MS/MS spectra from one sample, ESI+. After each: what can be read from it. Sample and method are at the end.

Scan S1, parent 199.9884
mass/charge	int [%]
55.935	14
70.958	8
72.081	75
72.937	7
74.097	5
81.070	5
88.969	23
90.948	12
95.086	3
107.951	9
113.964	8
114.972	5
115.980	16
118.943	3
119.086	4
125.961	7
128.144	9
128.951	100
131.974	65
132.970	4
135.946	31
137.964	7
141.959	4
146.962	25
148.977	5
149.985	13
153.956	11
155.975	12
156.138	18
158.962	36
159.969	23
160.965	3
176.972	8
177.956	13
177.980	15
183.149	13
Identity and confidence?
Likely inorganic or metal-containing ion. Estimated probability 0.80. RT = 1.1 min

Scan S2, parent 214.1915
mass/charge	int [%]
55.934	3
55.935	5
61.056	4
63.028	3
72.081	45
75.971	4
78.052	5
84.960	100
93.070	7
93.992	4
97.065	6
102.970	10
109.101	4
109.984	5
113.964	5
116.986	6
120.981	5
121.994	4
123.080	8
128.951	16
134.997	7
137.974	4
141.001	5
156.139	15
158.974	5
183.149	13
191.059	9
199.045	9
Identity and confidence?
Losses from the precursor: CH5N to 183.149. Small ions: 156.139 C9H18NO+, 97.065 C6H9O+, 72.081 C4H10N+. RT = 1.1 min

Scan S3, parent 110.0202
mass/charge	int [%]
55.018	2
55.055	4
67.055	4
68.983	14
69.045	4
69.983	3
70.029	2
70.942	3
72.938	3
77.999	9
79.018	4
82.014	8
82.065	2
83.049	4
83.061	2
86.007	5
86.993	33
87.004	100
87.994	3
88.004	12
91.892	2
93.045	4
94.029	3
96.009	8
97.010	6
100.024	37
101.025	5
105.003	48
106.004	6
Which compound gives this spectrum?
Likely magnesium adduct ion: MgC2H4N3O+. Estimated probability 0.65. RT = 1.1 min

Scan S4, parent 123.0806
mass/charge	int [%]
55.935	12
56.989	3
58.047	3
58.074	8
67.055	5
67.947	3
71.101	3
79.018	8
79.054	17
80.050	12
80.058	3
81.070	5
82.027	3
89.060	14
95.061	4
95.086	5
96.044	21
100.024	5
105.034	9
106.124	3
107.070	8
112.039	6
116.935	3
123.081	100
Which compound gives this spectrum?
C8H11O+; most likely C8H10O as [M+H]+. No structure assigned. RT = 1.2 min

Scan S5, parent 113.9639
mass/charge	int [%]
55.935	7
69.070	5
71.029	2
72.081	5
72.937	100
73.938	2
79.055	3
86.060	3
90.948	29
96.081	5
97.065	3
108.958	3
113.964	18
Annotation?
Likely iron adduct ion: FeC2H4NO+. Estimated probability 0.97. RT = 1.2 min

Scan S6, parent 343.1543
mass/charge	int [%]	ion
61.029	7	C2H5O2+
73.029	2
85.029	29	C4H5O2+
91.039	13	C3H7O3+
95.023	2
97.028	11	C5H5O2+
105.034	75	C7H5O+
106.037	4
122.071	3
127.039	14	C6H7O3+
145.050	18	C6H9O4+
163.076	100	C10H11O2+
164.079	15
169.791	2
182.008	2
Annotation?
Likely Di(propylene glycol) dibenzoate, CC(COCC(C)OC(=O)c1ccccc1)OC(=O)c1ccccc1 or a close isomer (C20H22O5, [M+H]+). Likely class: Benzene and substituted derivatives. Estimated probability 0.77. RT = 1.2 min.
Structure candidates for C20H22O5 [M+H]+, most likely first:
  Di(propylene glycol) dibenzoate, CC(COCC(C)OC(=O)c1ccccc1)OC(=O)c1ccccc1, p=0.36
  2-(2-benzoyloxypropoxy)propyl benzoate, CC(COC(=O)c1ccccc1)OCC(C)OC(=O)c1ccccc1, p=0.18
  2-(1-benzoyloxypropan-2-yloxy)propyl benzoate, CC(COC(=O)c1ccccc1)OC(C)COC(=O)c1ccccc1, p=0.06
  3-(3-benzoyloxypropoxy)propyl benzoate, O=C(OCCCOCCCOC(=O)c1ccccc1)c1ccccc1, p=0.05
  not listed, p=0.35

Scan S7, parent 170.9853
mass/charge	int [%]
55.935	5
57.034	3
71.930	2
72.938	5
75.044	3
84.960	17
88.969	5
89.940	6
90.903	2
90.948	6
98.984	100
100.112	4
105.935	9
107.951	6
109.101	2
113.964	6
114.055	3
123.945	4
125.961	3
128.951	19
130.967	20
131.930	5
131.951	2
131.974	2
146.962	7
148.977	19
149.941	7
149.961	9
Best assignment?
Likely inorganic or metal-containing ion. Estimated probability 0.80. RT = 1.2 min

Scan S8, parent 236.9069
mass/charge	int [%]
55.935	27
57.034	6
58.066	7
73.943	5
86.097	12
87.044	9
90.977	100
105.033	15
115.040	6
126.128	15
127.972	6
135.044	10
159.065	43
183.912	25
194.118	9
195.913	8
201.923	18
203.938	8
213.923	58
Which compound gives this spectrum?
Likely inorganic or metal-containing ion. Estimated probability 0.80. RT = 1.2 min

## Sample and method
Sample origin: Mus musculus
Acquired on: Q Exactive
Study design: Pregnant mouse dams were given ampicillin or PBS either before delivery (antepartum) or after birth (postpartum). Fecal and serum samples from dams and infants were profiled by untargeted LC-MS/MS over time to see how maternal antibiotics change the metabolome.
Method: C18 positive mode DDA Q Exactive
Data set: Maternal Infant Mouse Antibiotics
